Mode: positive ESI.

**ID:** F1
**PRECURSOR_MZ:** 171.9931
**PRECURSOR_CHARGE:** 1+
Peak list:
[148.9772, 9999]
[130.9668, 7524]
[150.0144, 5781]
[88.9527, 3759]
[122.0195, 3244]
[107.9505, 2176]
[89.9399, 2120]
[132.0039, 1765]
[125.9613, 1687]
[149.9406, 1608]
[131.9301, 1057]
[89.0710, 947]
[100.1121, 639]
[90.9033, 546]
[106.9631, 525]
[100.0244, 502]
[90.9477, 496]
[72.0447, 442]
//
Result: Likely inorganic or metal-containing ion. RT 8.4 min.

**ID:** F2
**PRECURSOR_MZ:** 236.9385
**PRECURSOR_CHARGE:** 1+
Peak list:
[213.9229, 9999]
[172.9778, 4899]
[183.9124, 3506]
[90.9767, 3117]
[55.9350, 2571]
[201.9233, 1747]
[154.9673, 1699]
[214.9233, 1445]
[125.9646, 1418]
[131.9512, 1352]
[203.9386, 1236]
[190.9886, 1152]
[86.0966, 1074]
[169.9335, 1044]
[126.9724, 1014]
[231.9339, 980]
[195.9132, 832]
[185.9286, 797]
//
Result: Likely inorganic or metal-containing ion. RT 8.5 min.

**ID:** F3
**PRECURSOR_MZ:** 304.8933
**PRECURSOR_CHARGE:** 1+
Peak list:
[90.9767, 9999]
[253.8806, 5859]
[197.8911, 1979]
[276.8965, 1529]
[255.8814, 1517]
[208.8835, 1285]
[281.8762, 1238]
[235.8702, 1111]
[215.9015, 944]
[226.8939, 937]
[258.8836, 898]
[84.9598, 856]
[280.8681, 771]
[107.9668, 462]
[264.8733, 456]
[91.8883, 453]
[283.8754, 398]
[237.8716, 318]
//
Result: Likely inorganic or metal-containing ion. RT 8.4 min.

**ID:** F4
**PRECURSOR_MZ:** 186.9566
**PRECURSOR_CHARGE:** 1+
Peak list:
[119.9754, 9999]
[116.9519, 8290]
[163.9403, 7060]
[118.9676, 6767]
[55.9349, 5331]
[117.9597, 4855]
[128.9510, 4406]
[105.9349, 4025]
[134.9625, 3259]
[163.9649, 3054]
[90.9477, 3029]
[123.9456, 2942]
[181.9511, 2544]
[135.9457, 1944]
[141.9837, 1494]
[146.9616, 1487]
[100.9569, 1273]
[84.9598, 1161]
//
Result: Likely inorganic or metal-containing ion. RT 8.4 min.

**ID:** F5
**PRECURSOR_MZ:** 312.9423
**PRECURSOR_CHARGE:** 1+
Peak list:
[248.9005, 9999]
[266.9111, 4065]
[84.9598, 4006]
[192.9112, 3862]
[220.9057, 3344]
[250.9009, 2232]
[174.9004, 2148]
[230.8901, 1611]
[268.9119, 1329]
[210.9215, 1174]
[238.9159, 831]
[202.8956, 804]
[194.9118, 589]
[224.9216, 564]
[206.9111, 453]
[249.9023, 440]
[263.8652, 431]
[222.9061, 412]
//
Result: Likely inorganic or metal-containing ion. RT 8.4 min.

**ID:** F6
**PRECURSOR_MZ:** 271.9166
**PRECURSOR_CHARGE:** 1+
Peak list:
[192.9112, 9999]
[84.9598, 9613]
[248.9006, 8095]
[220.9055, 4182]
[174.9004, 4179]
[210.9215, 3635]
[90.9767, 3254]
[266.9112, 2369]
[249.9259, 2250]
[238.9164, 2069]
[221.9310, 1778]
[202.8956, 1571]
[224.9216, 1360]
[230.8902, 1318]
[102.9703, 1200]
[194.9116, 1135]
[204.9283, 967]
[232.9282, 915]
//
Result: Likely inorganic or metal-containing ion. RT 8.4 min.

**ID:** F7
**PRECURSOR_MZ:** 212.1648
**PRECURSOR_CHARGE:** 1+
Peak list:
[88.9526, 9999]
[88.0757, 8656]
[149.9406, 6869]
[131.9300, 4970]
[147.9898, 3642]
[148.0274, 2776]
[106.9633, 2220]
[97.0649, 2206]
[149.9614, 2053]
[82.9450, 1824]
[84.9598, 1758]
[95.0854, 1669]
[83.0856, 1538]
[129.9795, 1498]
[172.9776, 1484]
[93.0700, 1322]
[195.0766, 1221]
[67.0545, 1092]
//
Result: Ion formula C12H22NO2+; adduct and structure open. This scan alone may not settle the call. Much of the strong signal is not assigned to this ion. RT 8.4 min.

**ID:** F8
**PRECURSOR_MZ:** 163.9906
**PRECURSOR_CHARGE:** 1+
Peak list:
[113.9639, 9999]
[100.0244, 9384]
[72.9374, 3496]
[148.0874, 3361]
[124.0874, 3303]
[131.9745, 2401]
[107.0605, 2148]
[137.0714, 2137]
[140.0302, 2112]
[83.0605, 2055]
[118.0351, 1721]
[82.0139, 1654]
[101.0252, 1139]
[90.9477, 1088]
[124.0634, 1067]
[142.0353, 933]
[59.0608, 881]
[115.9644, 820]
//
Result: Probably not a sample metabolite as such: iron adduct ion, FeC5H6N3+. RT 8.4 min.
